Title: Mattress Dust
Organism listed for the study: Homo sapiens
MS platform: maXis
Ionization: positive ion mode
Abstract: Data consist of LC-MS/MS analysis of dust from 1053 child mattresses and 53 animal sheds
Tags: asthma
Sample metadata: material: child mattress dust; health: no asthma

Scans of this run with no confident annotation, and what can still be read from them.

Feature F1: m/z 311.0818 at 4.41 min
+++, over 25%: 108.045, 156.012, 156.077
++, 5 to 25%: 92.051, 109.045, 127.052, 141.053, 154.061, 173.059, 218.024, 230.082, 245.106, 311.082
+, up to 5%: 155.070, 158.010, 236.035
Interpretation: [M+H]+ of C12H14N4O4S, probably Sulfadimethoxine, COc1cc(NS(=O)(=O)c2ccc(N)cc2)nc(OC)n1. Class: Benzene and substituted derivatives. (p = 0.78).
Fragment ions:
- 92.051 C6H6N+ from *c1ccc(N)cc1
- 108.045 C6H6NO+
- 127.052 C5H7N2O2+ (loss of C7H8N2O2S)
- 154.061 C6H8N3O2+ from *Nc1cc(OC)nc(OC)n1
- 155.070 C8H11O3+ (loss of C4H4N4OS)
- 156.012 C6H6NO2S+ from *S(=O)(=O)c1ccc(N)cc1
- 156.077 C6H10N3O2+ from *Nc1cc(OC)nc(OC)n1
- 218.024 C6H8N3O4S+ from *S(=O)(=O)Nc1cc(OC)nc(OC)n1
- 236.035 C11H10NO3S+ (loss of CH5N3O)
- 311.082 precursor
Candidates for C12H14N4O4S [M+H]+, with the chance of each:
- Sulfadimethoxine, COc1cc(NS(=O)(=O)c2ccc(N)cc2)nc(OC)n1 0.78
- sulphamoprine, COc1cc(OC)nc(NS(=O)(=O)c2ccc(N)cc2)n1 0.09
- Sulfadoxine, COc1ncnc(NS(=O)(=O)c2ccc(N)cc2)c1OC 0.05
- none of these 0.08

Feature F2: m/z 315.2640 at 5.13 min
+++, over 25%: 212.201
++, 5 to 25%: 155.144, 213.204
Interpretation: [M+H]+ of C17H34N2O3; best candidate, uncertain: 2-[3-(decanoylamino)propyl-dimethylazaniumyl]acetate, CCCCCCCCCC(=O)NCCC[N+](C)(C)CC(=O)[O-]. (p = 0.54).
Fragment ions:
- 155.144 C10H19O+ (loss of C7H16N2O2)
- 212.201 C13H26NO+ (loss of C4H9NO2)
Candidates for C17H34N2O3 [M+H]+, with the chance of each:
- 2-[3-(decanoylamino)propyl-dimethylazaniumyl]acetate, CCCCCCCCCC(=O)NCCC[N+](C)(C)CC(=O)[O-] 0.54
- none of these 0.46

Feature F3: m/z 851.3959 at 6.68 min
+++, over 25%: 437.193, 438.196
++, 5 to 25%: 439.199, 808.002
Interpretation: Ion formula probably C48H60NaO12+. (p = 0.79)

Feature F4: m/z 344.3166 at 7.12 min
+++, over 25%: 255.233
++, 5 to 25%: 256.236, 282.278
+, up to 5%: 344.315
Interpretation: Ion formula probably C20H42NO3+. (p = 0.74).
Fragment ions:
- 255.233 C16H31O2+ (loss of C4H11NO)
- 282.278 C18H36NO+ (loss of C2H6O2)
- 344.315 precursor

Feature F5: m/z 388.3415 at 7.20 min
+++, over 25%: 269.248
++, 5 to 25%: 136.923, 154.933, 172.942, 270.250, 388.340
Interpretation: C22H46NO4+; most likely C22H46NO4 as [M]+. No structure assigned. (p = 0.79).
Fragment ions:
- 269.248 C17H33O2+ (loss of C5H13NO2)
- 388.340 precursor
Candidates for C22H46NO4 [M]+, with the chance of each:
- CCCCCCCCCCCCCCC(=O)OCC[N+](C)(CCO)CCO (in silico) 0.16
- CCCCCCCCCCCCCC(=O)OCCC[N+](C)(CCO)CCO (in silico) 0.03
- none of these 0.81

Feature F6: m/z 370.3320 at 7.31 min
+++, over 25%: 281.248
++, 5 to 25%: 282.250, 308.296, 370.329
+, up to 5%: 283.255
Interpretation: C22H44NO3+; most likely C22H44NO3 as [M]+. No structure assigned. A better scan would help confirm this. (p = 0.75).
Fragment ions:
- 281.248 C18H33O2+ (loss of C4H11NO)
- 308.296 C20H38NO+ (loss of C2H6O2)
- 370.329 precursor
Candidates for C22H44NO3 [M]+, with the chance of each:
- CCCCCCC=CCCCCCCCC(=O)OCC[N+](C)(C)CCO (in silico) 0.17
- none of these 0.83

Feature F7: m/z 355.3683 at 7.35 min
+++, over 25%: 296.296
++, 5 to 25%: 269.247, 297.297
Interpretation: [M]+ of C22H47N2O; a weak lead is 3-(hexadecanoylamino)propyl-trimethylazanium, CCCCCCCCCCCCCCCC(=O)NCCC[N+](C)(C)C or something close to it. Class: Fatty Acyls. (p = 0.51).
Fragment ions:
- 296.296 C19H38NO+ (loss of C3H9N)
Candidates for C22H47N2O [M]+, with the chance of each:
- 3-(hexadecanoylamino)propyl-trimethylazanium, CCCCCCCCCCCCCCCC(=O)NCCC[N+](C)(C)C 0.51
- none of these 0.49

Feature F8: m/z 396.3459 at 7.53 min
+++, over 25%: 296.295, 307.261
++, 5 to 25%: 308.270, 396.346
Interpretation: C24H46NO3+; most likely C24H46NO3 as [M]+. No structure assigned. Class: Fatty Acyls. (p = 0.83).
Fragment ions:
- 296.295 C19H38NO+ (loss of C5H8O2)
- 307.261 C20H35O2+ (loss of C4H11NO)
- 396.346 precursor
Candidates, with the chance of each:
- CCCCCC=CCC=CCCCCCCCC(=O)OCC[N+](C)(C)CCO as [M]+ (in silico) 0.15
- CCCCCC=CCC=CCCCCCCCC(=O)OCCN(C)CCOC as [M+H]+ 0.03
- none of these 0.82

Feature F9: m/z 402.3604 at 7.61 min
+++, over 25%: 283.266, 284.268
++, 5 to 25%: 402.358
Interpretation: Ion formula probably C23H48NO4+. (p = 0.63).
Fragment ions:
- 283.266 C18H35O2+ (loss of C5H13NO2)
- 402.358 precursor
Candidates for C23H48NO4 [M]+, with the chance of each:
- 2-hexadecanoyloxyethyl-bis(2-hydroxyethyl)-methylazanium, CCCCCCCCCCCCCCCC(=O)OCC[N+](C)(CCO)CCO 0.47
- none of these 0.53

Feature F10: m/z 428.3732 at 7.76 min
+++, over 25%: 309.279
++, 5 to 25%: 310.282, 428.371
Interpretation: [M]+ of C25H50NO4; a weak lead is CCCCCCCCC=CCCCCCCCC(=O)OCC[N+](C)(CCO)CCO or something close to it. (p = 0.59).
Fragment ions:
- 309.279 C20H37O2+ (loss of C5H13NO2)
- 428.371 precursor
Candidates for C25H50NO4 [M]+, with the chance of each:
- CCCCCCCCC=CCCCCCCCC(=O)OCC[N+](C)(CCO)CCO 0.59
- none of these 0.41

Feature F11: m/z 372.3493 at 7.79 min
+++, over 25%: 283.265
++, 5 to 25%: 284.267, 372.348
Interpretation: [M]+ of C22H46NO3; a weak lead is 2-hexadecanoyloxyethyl-(2-hydroxyethyl)-dimethylazanium, CCCCCCCCCCCCCCCC(=O)OCC[N+](C)(C)CCO or something close to it. Class: Organonitrogen compounds. (p = 0.63).
Fragment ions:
- 283.265 C18H35O2+ (loss of C4H11NO)
- 372.348 precursor
Candidates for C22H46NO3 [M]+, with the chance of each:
- 2-hexadecanoyloxyethyl-(2-hydroxyethyl)-dimethylazanium, CCCCCCCCCCCCCCCC(=O)OCC[N+](C)(C)CCO 0.63
- none of these 0.37

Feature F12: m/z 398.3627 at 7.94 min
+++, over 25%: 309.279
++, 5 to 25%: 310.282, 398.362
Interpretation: [M]+ of C24H48NO3; a weak lead is CCCCCCCCC=CCCCCCCCC(=O)OCC[N+](C)(C)CCO or something close to it. Class: Fatty Acyls. (p = 0.58).
Fragment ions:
- 309.279 C20H37O2+ (loss of C4H11NO)
- 398.362 precursor
Candidates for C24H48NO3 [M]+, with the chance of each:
- CCCCCCCCC=CCCCCCCCC(=O)OCC[N+](C)(C)CCO 0.58
- none of these 0.42

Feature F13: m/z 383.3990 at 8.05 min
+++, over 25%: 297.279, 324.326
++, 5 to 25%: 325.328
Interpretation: [M]+ of C24H51N2O; a weak lead is trimethyl-[3-(octadecanoylamino)propyl]azanium, CCCCCCCCCCCCCCCCCC(=O)NCCC[N+](C)(C)C or something close to it. Class: Fatty Acyls. (p = 0.51).
Fragment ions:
- 324.326 C21H42NO+ (loss of C3H9N)
Candidates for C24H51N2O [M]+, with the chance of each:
- trimethyl-[3-(octadecanoylamino)propyl]azanium, CCCCCCCCCCCCCCCCCC(=O)NCCC[N+](C)(C)C 0.42
- trimethyl-[2-[methyl(octadecanoyl)amino]ethyl]azanium, CCCCCCCCCCCCCCCCCC(=O)N(C)CC[N+](C)(C)C 0.04
- none of these 0.54

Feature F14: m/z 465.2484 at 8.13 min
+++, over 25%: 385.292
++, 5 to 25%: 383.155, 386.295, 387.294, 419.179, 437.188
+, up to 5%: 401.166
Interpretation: [M+Na]+ of C20H42O8S; a weak lead is CCCCCCCCCCCCOCCOCCOCCOCCOS(=O)(=O)O or something close to it. (p = 0.66).
Fragment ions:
- 385.292 C20H42NaO5+ (loss of SO3)
Candidates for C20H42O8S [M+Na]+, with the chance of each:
- CCCCCCCCCCCCOCCOCCOCCOCCOS(=O)(=O)O 0.66
- none of these 0.34

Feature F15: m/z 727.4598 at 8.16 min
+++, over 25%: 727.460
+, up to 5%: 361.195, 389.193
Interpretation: [M+Na]+ of C37H68O12; a weak lead is CCCCCCCCCc1ccc(OCCOCCOCCOCCOCCOCCOCCOCCOCCOCCOCCO)cc1 or something close to it. Another ion of the same compound would help confirm this. (p = 0.51)

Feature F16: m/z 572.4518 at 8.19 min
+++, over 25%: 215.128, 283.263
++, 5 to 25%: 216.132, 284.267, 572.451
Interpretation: Ion formula probably C32H62NO7+. (p = 0.67).
Fragment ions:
- 215.128 C11H19O4+
- 283.263 C18H35O2+
- 572.451 precursor
Candidates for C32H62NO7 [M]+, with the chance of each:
- CCCCCCCCCCCCCCCC(=O)OCC[N+](C)(CCO)CCOC(=O)CCCCCCCC(=O)O (in silico) 0.14
- none of these 0.86

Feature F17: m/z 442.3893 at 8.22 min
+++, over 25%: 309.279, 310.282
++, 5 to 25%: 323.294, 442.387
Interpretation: Ion formula probably C26H52NO4+. Another ion of the same compound would help confirm this. (p = 0.59).
Fragment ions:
- 309.279 C20H37O2+ (loss of C6H15NO2)
- 323.294 C21H39O2+ (loss of C5H13NO2)
- 442.387 precursor

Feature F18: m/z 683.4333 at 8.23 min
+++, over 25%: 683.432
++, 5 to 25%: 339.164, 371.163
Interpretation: [M+H]+ of C37H62O11; best candidate, uncertain: Dereplicator Identification - 26-deoxylaidlomycin, CCC(=O)OC(C(C)C(=O)O)C(C)C1OC2(CCC(C)(C3CCC(C)(C4OC(C5OC(C)(O)C(C)CC5C)CC4C)O3)O2)CC(O)C1C. A better scan would help confirm this. (p = 0.60).
Fragment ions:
- 339.164 C14H27O9+
- 371.163 C25H23O3+
- 683.432 precursor
Candidates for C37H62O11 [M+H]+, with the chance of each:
- Dereplicator Identification - 26-deoxylaidlomycin, CCC(=O)OC(C(C)C(=O)O)C(C)C1OC2(CCC(C)(C3CCC(C)(C4OC(C5OC(C)(O)C(C)CC5C)CC4C)O3)O2)CC(O)C1C 0.60
- CCC(=O)OC(C(C)C(=O)O)C(C)C1OC2(CCC1C)CCC(C)(C1CCC(C)(C3OC(C4OC(O)(CO)C(C)CC4C)CC3C)O1)O2 (in silico) 0.03
- none of these 0.37

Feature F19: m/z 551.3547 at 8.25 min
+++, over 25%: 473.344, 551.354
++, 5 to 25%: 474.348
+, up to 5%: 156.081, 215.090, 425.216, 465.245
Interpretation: Ion formula probably C29H52NaO8+.

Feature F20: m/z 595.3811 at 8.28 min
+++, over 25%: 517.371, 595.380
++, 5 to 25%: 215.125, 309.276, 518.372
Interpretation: Ion formula probably C33H55O9+. A better scan would help confirm this.

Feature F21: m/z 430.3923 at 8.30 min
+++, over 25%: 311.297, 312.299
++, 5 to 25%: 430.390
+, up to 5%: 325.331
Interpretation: [M]+ of C25H52NO4; a weak lead is bis(2-hydroxyethyl)-methyl-(2-octadecanoyloxyethyl)azanium, CCCCCCCCCCCCCCCCCC(=O)OCC[N+](C)(CCO)CCO or something close to it. (p = 0.62).
Fragment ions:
- 311.297 C20H39O2+ (loss of C5H13NO2)
- 430.390 precursor
Candidates, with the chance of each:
- bis(2-hydroxyethyl)-methyl-(2-octadecanoyloxyethyl)azanium, CCCCCCCCCCCCCCCCCC(=O)OCC[N+](C)(CCO)CCO as [M]+ 0.62
- 2-(2-prop-2-enoxyethoxy)ethyl octadecanoate, C=CCOCCOCCOC(=O)CCCCCCCCCCCCCCCCC as [M+NH4]+ 0.04
- 2-[2-[2-(methylamino)ethoxy]ethoxy]ethyl octadecanoate, CCCCCCCCCCCCCCCCCC(=O)OCCOCCOCCNC as [M+H]+ 0.03
- none of these 0.31

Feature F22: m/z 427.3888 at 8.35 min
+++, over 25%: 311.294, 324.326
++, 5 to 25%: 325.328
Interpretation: [M+H]+ of C25H50N2O3; a weak lead is carboxymethyl-dimethyl-[3-(octadecanoylamino)propyl]azanium, CCCCCCCCCCCCCCCCCC(=O)NCCC[N+](C)(C)CC(=O)[O-] or something close to it. (p = 0.53).
Fragment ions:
- 311.294 C20H39O2+ (loss of C5H12N2O)
- 324.326 C21H42NO+ (loss of C4H9NO2)
Candidates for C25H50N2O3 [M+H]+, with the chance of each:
- carboxymethyl-dimethyl-[3-(octadecanoylamino)propyl]azanium, CCCCCCCCCCCCCCCCCC(=O)NCCC[N+](C)(C)CC(=O)[O-] 0.53
- none of these 0.47

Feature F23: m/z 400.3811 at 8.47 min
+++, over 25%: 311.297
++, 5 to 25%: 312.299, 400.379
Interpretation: [M]+ of C24H50NO3; a weak lead is 2-hydroxyethyl-dimethyl-(2-octadecanoyloxyethyl)azanium, CCCCCCCCCCCCCCCCCC(=O)OCC[N+](C)(C)CCO or something close to it. (p = 0.59).
Fragment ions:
- 311.297 C20H39O2+ (loss of C4H11NO)
- 400.379 precursor
Candidates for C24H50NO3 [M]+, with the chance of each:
- 2-hydroxyethyl-dimethyl-(2-octadecanoyloxyethyl)azanium, CCCCCCCCCCCCCCCCCC(=O)OCC[N+](C)(C)CCO 0.59
- none of these 0.41

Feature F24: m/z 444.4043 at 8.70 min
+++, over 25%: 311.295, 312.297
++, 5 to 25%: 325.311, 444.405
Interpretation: Ion formula probably C26H54NO4+. (p = 0.68).
Fragment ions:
- 311.295 C20H39O2+ (loss of C6H15NO2)
- 325.311 C21H41O2+ (loss of C5H13NO2)
- 444.405 precursor
Candidates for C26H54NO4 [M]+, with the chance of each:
- CCCCCCCCCCCCCCCCCC(=O)OCC[N+](C)(C)CCOCCO (in silico) 0.11
- none of these 0.89

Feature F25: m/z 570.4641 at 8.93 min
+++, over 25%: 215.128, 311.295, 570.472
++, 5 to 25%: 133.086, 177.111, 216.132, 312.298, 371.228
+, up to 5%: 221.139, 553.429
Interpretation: C29H64NO9+; most likely C29H60O9 as [M+NH4]+. No structure assigned. Class: Organooxygen compounds. A better scan would help confirm this. (p = 0.80).
Fragment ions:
- 133.086 C6H13O3+
- 177.111 C8H17O4+
- 215.128 C11H19O4+
- 221.139 C10H21O5+
- 311.295 C20H39O2+
- 371.228 C16H35O9+ (loss of C13H29N)
- 553.429 C29H61O9+ (loss of NH3)
Candidates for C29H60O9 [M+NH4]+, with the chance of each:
- CCCCCCCCCCCCCOCCOCCOCCOCCOCCOCCOCCOCCO 0.20
- CC(C)CCCCCCCCCCOCCOCCOCCOCCOCCOCCOCCOCCO 0.07
- none of these 0.73
